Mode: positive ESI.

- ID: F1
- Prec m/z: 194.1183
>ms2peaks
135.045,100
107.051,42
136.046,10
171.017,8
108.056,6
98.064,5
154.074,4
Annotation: Composition C11H16NO2+; not identified further. This scan alone may not settle the call. RT = 75 s

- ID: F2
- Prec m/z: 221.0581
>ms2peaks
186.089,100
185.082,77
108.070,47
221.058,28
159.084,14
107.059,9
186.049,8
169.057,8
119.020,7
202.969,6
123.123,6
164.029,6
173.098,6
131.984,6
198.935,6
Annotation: C10H10ClN4+; most likely C10H9ClN4 as [M+H]+. No structure assigned. This scan alone may not settle the call. Confidence 0.92. RT = 209 s.
Annotated peaks: 221.058 precursor; 186.089 C10H10N4+•; 185.082 C10H9N4+ loss of HCl; 107.059 C6H7N2+ loss of C4H3ClN2
Candidates for C10H9ClN4 [M+H]+, with the chance of each: 4-N-(5-chloropyrimidin-2-yl)benzene-1,4-diamine, Nc1ccc(Nc2ncc(Cl)cn2)cc1 0.19; Nc1ccc(Nc2nccc(Cl)n2)cc1 (in silico) 0.08; 4-N-(6-chloropyridazin-3-yl)benzene-1,4-diamine, Nc1ccc(Nc2ccc(Cl)nn2)cc1 0.03; something else 0.70

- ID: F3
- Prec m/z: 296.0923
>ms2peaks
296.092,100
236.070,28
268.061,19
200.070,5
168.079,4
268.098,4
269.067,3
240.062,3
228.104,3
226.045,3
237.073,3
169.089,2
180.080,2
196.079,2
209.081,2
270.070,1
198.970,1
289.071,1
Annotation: Best ion formula, uncertain: C17H14NO4+. Confidence 0.70. RT = 230 s.
Annotated peaks: 296.092 precursor; 268.061 C15H10NO4+ loss of C2H4; 236.070 C15H10NO2+ loss of C2H4O2; 200.070 C12H10NO2+ loss of C5H4O2; 180.080 C13H10N+ loss of C4H4O4; 168.079 C12H10N+ loss of C5H4O4

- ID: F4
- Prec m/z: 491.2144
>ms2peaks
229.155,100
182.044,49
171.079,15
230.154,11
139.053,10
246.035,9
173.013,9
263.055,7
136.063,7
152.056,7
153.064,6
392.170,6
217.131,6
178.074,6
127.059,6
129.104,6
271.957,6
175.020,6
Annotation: Best ion formula, uncertain: C20H35N4O8S+. Confidence 0.68. RT = 233 s.
Annotated peaks: 230.154 C15H20NO+; 229.155 C11H21N2O3+; 182.044 C8H8NO4+

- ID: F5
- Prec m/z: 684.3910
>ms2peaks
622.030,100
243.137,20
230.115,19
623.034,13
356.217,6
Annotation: Composition C31H54N7O10+; not identified further. This scan alone may not settle the call. Much of the strong signal is not assigned to this ion. RT = 264 s

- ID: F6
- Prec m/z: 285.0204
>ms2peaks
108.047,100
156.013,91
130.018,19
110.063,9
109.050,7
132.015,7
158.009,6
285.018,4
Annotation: [M+H]+ of C10H9ClN4O2S, probably Sulfachloropyridazine, Nc1ccc(S(=O)(=O)Nc2ccc(Cl)nn2)cc1. RT = 326 s

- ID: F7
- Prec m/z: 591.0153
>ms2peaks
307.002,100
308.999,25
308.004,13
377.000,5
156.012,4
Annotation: Composition C20H18Cl2N8NaO4S2+; not identified further. RT = 330 s

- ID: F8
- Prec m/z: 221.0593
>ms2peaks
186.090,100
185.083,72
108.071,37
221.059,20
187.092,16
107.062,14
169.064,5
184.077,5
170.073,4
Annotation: C10H10ClN4+; most likely C10H9ClN4 as [M+H]+. No structure assigned. This scan alone may not settle the call. Confidence 0.91. RT = 330 s.
Annotated peaks: 221.059 precursor; 186.090 C10H10N4+•; 185.083 C10H9N4+ loss of HCl
Candidates for C10H9ClN4 [M+H]+, with the chance of each: 4-N-(6-chloropyridazin-3-yl)benzene-1,4-diamine, Nc1ccc(Nc2ccc(Cl)nn2)cc1 0.26; 4-N-(5-chloropyrimidin-2-yl)benzene-1,4-diamine, Nc1ccc(Nc2ncc(Cl)cn2)cc1 0.04; Nc1ccc(Nc2nccc(Cl)n2)cc1 (in silico) 0.03; something else 0.67

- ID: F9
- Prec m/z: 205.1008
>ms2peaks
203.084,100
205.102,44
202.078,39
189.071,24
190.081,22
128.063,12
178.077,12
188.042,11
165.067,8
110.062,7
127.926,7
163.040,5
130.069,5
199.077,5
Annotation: Best ion formula, uncertain: C16H13+. May be an in-source fragment. RT = 343 s

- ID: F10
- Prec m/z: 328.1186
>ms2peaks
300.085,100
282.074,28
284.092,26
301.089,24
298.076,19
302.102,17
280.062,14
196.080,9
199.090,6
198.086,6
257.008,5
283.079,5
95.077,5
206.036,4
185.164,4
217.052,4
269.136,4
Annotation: C18H18NO5+; most likely C18H17NO5 as [M+H]+. No structure assigned. This scan alone may not settle the call. Confidence 0.86. RT = 399 s.
Annotated peaks: 302.102 C16H16NO5+ loss of C2H2; 300.085 C16H14NO5+ loss of C2H4; 284.092 C16H14NO4+ loss of C2H4O; 282.074 C16H12NO4+ loss of C2H6O

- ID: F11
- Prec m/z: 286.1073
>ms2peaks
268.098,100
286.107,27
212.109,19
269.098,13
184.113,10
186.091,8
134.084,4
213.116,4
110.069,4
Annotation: Best ion formula, uncertain: C16H16NO4+. Another ion of the same compound would help confirm this. RT = 467 s

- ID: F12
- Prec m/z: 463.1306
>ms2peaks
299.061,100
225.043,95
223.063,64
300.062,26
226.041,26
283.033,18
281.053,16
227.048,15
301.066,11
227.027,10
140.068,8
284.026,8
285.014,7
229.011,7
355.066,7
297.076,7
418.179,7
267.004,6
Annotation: Formula: undetermined. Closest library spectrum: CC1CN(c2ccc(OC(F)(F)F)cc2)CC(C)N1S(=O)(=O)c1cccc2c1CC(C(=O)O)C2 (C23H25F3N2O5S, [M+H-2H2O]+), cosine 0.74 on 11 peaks; too weak to name it. RT = 549 s

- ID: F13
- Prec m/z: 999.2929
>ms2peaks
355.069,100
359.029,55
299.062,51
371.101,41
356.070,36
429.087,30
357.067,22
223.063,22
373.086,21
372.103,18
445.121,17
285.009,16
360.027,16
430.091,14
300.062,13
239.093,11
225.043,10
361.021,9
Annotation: Reads as siloxane background ion. Confidence 0.95. RT = 595 s

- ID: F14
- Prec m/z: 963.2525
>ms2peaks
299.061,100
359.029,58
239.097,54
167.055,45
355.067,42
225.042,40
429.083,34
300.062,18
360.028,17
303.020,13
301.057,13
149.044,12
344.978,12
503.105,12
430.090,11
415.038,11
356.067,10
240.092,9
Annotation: Reads as siloxane background ion. Confidence 0.95. RT = 599 s

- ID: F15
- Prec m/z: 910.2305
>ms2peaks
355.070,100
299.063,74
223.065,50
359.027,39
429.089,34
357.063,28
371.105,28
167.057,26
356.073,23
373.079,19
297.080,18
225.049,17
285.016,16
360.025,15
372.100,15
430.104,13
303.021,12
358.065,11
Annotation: Reads as siloxane background ion. Confidence 0.95. RT = 666 s

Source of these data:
MS platform: maXis
Method: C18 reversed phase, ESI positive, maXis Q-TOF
Run type: standard
Study: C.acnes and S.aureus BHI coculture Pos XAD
